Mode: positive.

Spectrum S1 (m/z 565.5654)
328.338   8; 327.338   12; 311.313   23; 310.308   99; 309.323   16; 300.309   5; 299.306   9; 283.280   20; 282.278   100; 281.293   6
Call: Ion formula C36H73N2O2+; adduct and structure open. A better scan would help confirm this. Retention 11.4 min.

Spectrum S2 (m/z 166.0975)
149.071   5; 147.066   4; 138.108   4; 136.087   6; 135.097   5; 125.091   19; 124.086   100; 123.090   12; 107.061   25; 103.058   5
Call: Likely formula C8H11N3O ([M+H]+, ion C8H12N3O+). A better scan would help confirm this. Retention 12.2 min.
Peaks:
- m/z 149.071 C8H9N2O+ loss of NH3
- m/z 136.087 C7H10N3+ loss of CH2O
- m/z 124.086 C6H10N3+ loss of C2H2O

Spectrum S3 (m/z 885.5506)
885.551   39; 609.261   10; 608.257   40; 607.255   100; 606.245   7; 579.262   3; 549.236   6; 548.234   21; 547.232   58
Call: Likely formula C55H72N4O6 ([M+H]+, ion C55H73N4O6+). Likely class: Tetrapyrroles and derivatives. Retention 12.1 min.
Peaks:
- m/z 885.551 C55H73N4O6+ (precursor)
- m/z 607.255 C35H35N4O6+
- m/z 547.232 C33H31N4O4+
Ranked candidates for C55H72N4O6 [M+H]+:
- 0.30 C=CC1=C(C)C2=NC1=CC1=NC(=C(CC)C1=CO)C=c1[nH]c3c(c1C)C(=O)C(C(=O)OC)C=3C1=NC(=C2)C(C)C1CCC(=O)OCC=C(C)CCCC(C)CCCC(C)CCCC(C)C
- 0.07 C=CC1=C(C)C2=NC1=CC1=NC(=CC3=NC4=C(C5=NC(=C2)C(C)C5CCC(=O)OCC=C(C)CCCC(C)CCCC(C)CCCC(C)C)C(O)(C(=O)OC)C(=O)C4=C3C)C(CC)=C1C
- 0.04 C=CC1=C2C=C3N=C(C=c4[nH]c5c(c4C)C(=O)C(C(=O)OC)C=5C4=NC(=CC(=N2)C1=CO)C(C)C4CCC(=O)OCC=C(C)CCCC(C)CCCC(C)CCCC(C)C)C(CC)=C3C
- 0.59 not listed

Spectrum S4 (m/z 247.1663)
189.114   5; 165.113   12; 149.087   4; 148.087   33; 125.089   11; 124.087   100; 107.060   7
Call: Tentative composition C12H19N6+. Retention 12.2 min.
Peaks:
- m/z 189.114 C10H13N4+ loss of C2H6N2
- m/z 165.113 C8H13N4+ loss of C4H6N2
- m/z 148.087 C8H10N3+ loss of C4H9N3
- m/z 124.087 C6H10N3+ loss of C6H9N3
- m/z 107.060 C6H7N2+ loss of C6H12N4

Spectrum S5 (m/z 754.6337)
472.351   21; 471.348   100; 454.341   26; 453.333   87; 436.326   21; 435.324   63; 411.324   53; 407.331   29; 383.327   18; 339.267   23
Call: Likely formula C48H80O5 ([M+NH4]+, ion C48H84NO5+). Retention 10.9 min.

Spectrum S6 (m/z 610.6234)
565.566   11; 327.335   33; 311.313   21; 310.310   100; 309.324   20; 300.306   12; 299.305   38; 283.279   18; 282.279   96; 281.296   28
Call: Mass differences fit C2H7N to 565.566. Candidate ion formulas, none certain: C38H80N3O2+ (score 0.52, explains 58%). The first would be C38H79N3O2 as [M+H]+. Assuming C38H80N3O2+: peaks explained: 565.566 C36H73N2O2+, 327.335 C20H43N2O+, 310.310 C20H40NO+, 299.305 C18H39N2O+, 282.279 C18H36NO+, 281.296 C18H37N2+. Retention 11.5 min.

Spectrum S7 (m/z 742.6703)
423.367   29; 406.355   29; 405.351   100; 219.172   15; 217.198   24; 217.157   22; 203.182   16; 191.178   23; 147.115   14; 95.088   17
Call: Not annotated. Retention 12.1 min.

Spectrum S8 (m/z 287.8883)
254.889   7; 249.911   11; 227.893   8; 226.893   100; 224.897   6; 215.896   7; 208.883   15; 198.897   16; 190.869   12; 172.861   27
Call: Likely inorganic or metal-containing ion. Retention 12.5 min.

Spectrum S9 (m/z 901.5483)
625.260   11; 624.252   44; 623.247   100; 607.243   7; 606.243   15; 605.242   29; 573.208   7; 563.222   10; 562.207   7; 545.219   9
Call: [M+H]+ of C55H72N4O7; a weak lead is C=CC1=C(C)C2=NC1=CC1=NC(=C(CC)C1=CO)C=c1[nH]c3c(c1C)C(=O)C(O)(C(=O)OC)C=3C1=NC(=C2)C(C)C1CCC(=O)OCC=C(C)CCCC(C)CCCC(C)CCCC(C)C or something close to it. Retention 11.3 min.
Peaks:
- m/z 623.247 C35H35N4O7+
- m/z 607.243 C36H35N2O7+
- m/z 605.242 C35H33N4O6+
- m/z 545.219 C33H29N4O4+
Ranked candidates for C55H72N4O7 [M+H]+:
- 0.56 C=CC1=C(C)C2=NC1=CC1=NC(=C(CC)C1=CO)C=c1[nH]c3c(c1C)C(=O)C(O)(C(=O)OC)C=3C1=NC(=C2)C(C)C1CCC(=O)OCC=C(C)CCCC(C)CCCC(C)CCCC(C)C
- 0.44 not listed

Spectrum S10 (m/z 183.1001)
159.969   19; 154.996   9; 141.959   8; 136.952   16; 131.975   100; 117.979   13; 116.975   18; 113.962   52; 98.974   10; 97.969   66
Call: Likely inorganic or metal-containing ion. A better scan would help confirm this. Retention 13.1 min.

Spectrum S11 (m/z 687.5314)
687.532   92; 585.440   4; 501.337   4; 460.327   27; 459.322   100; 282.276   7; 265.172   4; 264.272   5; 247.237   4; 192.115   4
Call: Likely formula C44H72O4 ([M+Na]+, ion C44H72NaO4+). This ion alone may not settle the call. Retention 11.0 min.
Peaks:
- m/z 687.532 C44H72NaO4+ (precursor)
- m/z 459.322 C30H44NaO2+

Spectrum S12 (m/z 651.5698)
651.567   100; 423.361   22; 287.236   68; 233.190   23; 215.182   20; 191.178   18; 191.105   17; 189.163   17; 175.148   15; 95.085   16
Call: Tentative composition C44H75O3+. Retention 10.9 min.
Peaks:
- m/z 651.567 C44H75O3+ (precursor)
- m/z 423.361 C30H47O+
- m/z 287.236 C20H31O+
- m/z 233.190 C16H25O+
- m/z 191.178 C14H23+
- m/z 189.163 C14H21+
- m/z 175.148 C13H19+
- m/z 95.085 C7H11+

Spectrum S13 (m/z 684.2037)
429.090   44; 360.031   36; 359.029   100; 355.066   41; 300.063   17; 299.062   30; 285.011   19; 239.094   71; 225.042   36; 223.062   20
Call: Likely siloxane background ion. Retention 10.7 min.

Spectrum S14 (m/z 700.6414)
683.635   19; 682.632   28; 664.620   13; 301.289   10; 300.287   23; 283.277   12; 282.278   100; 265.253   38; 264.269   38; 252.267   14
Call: Tentative composition C42H86NO6+. Retention 11.6 min.
Peaks:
- m/z 682.632 C42H84NO5+ loss of H2O
- m/z 664.620 C42H82NO4+ loss of 2 H2O
- m/z 282.278 C18H36NO+
- m/z 265.253 C18H33O+
- m/z 264.269 C18H34N+
- m/z 252.267 C17H34N+

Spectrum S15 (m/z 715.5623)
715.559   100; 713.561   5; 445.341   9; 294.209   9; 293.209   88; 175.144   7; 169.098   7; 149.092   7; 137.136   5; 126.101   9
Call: Tentative composition C46H76NaO4+. A better scan would help confirm this. Retention 10.9 min.

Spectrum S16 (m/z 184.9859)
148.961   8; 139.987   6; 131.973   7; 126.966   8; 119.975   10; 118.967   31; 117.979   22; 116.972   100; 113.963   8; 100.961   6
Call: Likely inorganic or metal-containing ion. Retention 12.4 min.

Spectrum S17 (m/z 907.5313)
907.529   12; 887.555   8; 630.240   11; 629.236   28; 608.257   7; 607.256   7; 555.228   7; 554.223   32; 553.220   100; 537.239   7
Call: Tentative composition C55H72N4NaO6+. Likely class: Tetrapyrroles and derivatives. Retention 11.4 min.
Peaks:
- m/z 907.529 C55H72N4NaO6+ (precursor)
- m/z 553.220 C33H30N4NaO3+
Ranked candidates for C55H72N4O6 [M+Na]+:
- 0.23 Pheophytin-b, C=Cc1c(C)c2cc3nc(c4c5[nH]c(cc6nc(cc1[nH]2)C(C=O)=C6CC)c(C)c5C(=O)C4C(=O)OC)C(CCC(=O)OCC=C(C)CCCC(C)CCCC(C)CCCC(C)C)C3C
- 0.04 C=CC1=C(C)C2=NC1=CC1=NC(=CC3=NC4=C(C5=NC(=C2)C(C)C5CC(O)C(=O)OCC=C(C)CCCC(C)CCCC(C)CCCC(C)C)C(C(=O)OC)C(=O)C4=C3C)C(CC)=C1C
- 0.73 not listed

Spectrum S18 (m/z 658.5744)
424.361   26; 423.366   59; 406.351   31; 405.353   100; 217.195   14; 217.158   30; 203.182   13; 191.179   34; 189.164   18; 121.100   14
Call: Tentative composition C42H76NO4+. A better scan would help confirm this. Much of the strong signal is not assigned to this ion. Retention 10.8 min.

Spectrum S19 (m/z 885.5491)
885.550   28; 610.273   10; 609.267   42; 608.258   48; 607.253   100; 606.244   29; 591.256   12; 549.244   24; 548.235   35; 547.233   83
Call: Likely formula C55H72N4O6 ([M+H]+, ion C55H73N4O6+). Likely class: Tetrapyrroles and derivatives. Retention 11.4 min.
Peaks:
- m/z 885.550 C55H73N4O6+ (precursor)
- m/z 609.267 C35H37N4O6+
- m/z 607.253 C35H35N4O6+
- m/z 606.244 C35H34N4O6+•
- m/z 547.233 C33H31N4O4+
Ranked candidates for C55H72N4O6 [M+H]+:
- 0.30 C=CC1=C(C)C2=NC1=CC1=NC(=C(CC)C1=CO)C=c1[nH]c3c(c1C)C(=O)C(C(=O)OC)C=3C1=NC(=C2)C(C)C1CCC(=O)OCC=C(C)CCCC(C)CCCC(C)CCCC(C)C
- 0.07 C=CC1=C(C)C2=NC1=CC1=NC(=CC3=NC4=C(C5=NC(=C2)C(C)C5CCC(=O)OCC=C(C)CCCC(C)CCCC(C)CCCC(C)C)C(O)(C(=O)OC)C(=O)C4=C3C)C(CC)=C1C
- 0.04 C=CC1=C2C=C3N=C(C=c4[nH]c5c(c4C)C(=O)C(C(=O)OC)C=5C4=NC(=CC(=N2)C1=CO)C(C)C4CCC(=O)OCC=C(C)CCCC(C)CCCC(C)CCCC(C)C)C(CC)=C3C
- 0.59 not listed

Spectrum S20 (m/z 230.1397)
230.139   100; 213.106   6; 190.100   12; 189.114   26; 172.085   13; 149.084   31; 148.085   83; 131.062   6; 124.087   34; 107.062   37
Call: Ion formula C12H16N5+; adduct and structure open. A better scan would help confirm this. Retention 12.3 min.

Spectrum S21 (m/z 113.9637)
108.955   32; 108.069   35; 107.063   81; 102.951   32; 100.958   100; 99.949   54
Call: Likely inorganic or metal-containing ion. Retention 12.5 min.

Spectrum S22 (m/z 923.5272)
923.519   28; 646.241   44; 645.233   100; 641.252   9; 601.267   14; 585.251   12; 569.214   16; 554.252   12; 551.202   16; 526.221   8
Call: Tentative composition C55H72N4NaO7+. Retention 11.1 min.

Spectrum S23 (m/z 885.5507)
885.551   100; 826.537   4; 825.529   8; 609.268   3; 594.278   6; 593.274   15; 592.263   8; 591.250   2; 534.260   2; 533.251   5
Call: Tentative composition C55H73N4O6+. A better scan would help confirm this. Retention 10.8 min.
Peaks:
- m/z 885.551 C55H73N4O6+ (precursor)
- m/z 825.529 C53H69N4O4+ loss of C2H4O2
- m/z 609.268 C35H37N4O6+
- m/z 593.274 C35H37N4O5+
- m/z 591.250 C36H35N2O6+
- m/z 534.260 C30H36N3O6+
- m/z 533.251 C30H35N3O6+•
Ranked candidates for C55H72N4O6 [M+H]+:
- 0.10 CC=C1c2cc3[nH]c4c(c5nc(cc6[nH]c(cc(n2)C1C)c(C(C)=O)c6C)C(C)C5CCC(=O)OCC=C(C)CCCC(C)CCCC(C)CCC=C(C)C)C(C(=O)OC)=C(O)c4c3C
- 0.10 CC=C1c2cc3[nH]c4c(c3C)C(=O)C(C(=O)OC)=c4c3nc(cc4[nH]c(cc(n2)C1C)c(=C(C)O)c4C)C(C)C3CCC(=O)OCC=C(C)CCCC(C)CCCC(C)CCC=C(C)C
- 0.07 CCC1c2cc3[nH]c4c(c3C)C(=O)C(C(=O)OC)=c4c3nc(cc4[nH]c(cc(n2)C1C)c(=C(C)O)c4C)C(C)C3CCC(=O)OCC=C(C)CCCC(C)CCC=C(C)CCC=C(C)C
- 0.04 Pheophytin-b, C=Cc1c(C)c2cc3nc(c4c5[nH]c(cc6nc(cc1[nH]2)C(C=O)=C6CC)c(C)c5C(=O)C4C(=O)OC)C(CCC(=O)OCC=C(C)CCCC(C)CCCC(C)CCCC(C)C)C3C
- 0.69 not listed

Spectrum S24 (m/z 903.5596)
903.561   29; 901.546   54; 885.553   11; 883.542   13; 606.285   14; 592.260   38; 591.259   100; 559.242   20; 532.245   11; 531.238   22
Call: Likely formula C55H74N4O7 ([M+H]+, ion C55H75N4O7+). A better scan would help confirm this. Retention 10.9 min.
Peaks:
- m/z 903.561 C55H75N4O7+ (precursor)
- m/z 885.553 C55H73N4O6+ loss of H2O
- m/z 606.285 C38H40NO6+
- m/z 591.259 C35H35N4O5+
- m/z 559.242 C32H35N2O7+
- m/z 532.245 C30H34N3O6+

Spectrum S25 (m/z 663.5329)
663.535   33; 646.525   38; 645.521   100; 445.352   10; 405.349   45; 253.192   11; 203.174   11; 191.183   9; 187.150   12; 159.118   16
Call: Tentative composition C44H71O4+. Retention 11.7 min.
Peaks:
- m/z 663.535 C44H71O4+ (precursor)
- m/z 645.521 C44H69O3+ loss of H2O
- m/z 405.349 C30H45+
- m/z 159.118 C12H15+

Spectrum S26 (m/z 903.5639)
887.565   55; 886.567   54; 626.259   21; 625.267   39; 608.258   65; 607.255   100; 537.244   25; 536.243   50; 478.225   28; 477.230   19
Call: Tentative composition C55H75N4O7+. A better scan would help confirm this. Retention 11.6 min.
Peaks:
- m/z 625.267 C35H37N4O7+
- m/z 607.255 C35H35N4O6+
- m/z 536.243 C34H34NO5+

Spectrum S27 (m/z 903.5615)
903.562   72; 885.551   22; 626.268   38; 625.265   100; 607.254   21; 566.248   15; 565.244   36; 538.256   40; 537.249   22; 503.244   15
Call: Tentative composition C55H75N4O7+. This spectrum alone may not be enough to confirm it. Retention 12.2 min.
Peaks:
- m/z 903.562 C55H75N4O7+ (precursor)
- m/z 885.551 C55H73N4O6+ loss of H2O
- m/z 625.265 C35H37N4O7+
- m/z 607.254 C35H35N4O6+
- m/z 565.244 C33H33N4O5+
- m/z 537.249 C32H33N4O4+
Ranked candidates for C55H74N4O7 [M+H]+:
- 0.11 C=Cc1c(C)c2cc3nc(c4c5nc(cc6[nH]c(cc1[nH]2)c(C)c6CC)C(C)=C5C(=O)OC4(O)C(=O)OC)C(CCC(=O)OCC=C(C)CCCC(C)CCCC(C)CCCC(C)C)C3C
- 0.89 not listed

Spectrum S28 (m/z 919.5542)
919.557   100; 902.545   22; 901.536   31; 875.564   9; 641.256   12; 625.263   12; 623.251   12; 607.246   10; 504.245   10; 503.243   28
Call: Tentative composition C55H75N4O8+. A better scan would help confirm this. Retention 11.0 min.
Peaks:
- m/z 919.557 C55H75N4O8+ (precursor)
- m/z 875.564 C54H75N4O6+ loss of CO2
- m/z 625.263 C35H37N4O7+
- m/z 623.251 C35H35N4O7+
- m/z 607.246 C36H35N2O7+
Ranked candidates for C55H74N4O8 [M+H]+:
- 0.22 C=CC1=C(C)C2=NC1=CC1=NC(=C(CC)C1=CO)C=C1N=C(C(C(=O)O)=C1C)C(C(O)(O)C(C)=O)=C1NC(=C2)C(C)C1CCC(=O)OCC=C(C)CCCC(C)CCCC(C)CCCC(C)C
- 0.03 CCc1c(C=O)c2cc3[nH]c(cc4nc(c5c6nc(cc1[nH]2)C(C)=C6C(=O)C5C(=O)OC)C(CCC(=O)OCC=C(C)CCCC(C)CCCC(C)CCCC(C)C)C4C)c(C)c3C(O)CO (in silico)
- 0.75 not listed

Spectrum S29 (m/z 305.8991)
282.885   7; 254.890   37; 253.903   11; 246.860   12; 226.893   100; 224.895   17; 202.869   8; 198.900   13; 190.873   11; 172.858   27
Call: Likely inorganic or metal-containing ion. Retention 12.5 min.

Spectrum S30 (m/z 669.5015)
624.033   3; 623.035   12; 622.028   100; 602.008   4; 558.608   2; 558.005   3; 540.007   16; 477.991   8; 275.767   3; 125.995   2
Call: Likely siloxane background ion. A better scan would help confirm this. Retention 12.9 min.

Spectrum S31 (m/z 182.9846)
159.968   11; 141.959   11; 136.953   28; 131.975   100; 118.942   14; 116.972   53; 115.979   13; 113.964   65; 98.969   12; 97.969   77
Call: Likely inorganic or metal-containing ion. Retention 12.5 min.

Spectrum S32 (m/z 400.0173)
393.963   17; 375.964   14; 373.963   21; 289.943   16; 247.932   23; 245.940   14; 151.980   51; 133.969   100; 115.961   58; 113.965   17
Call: Likely inorganic or metal-containing ion. Retention 12.9 min.

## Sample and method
Source: Atta texana
Mass spectrometer: maXis
Sample metadata: method: C18 reversed phase LC, maXis Q-TOF, ESI positive; material: fungus garden; extract: dichloromethane-methanol (2:1); setting: fungus garden layer C
Project: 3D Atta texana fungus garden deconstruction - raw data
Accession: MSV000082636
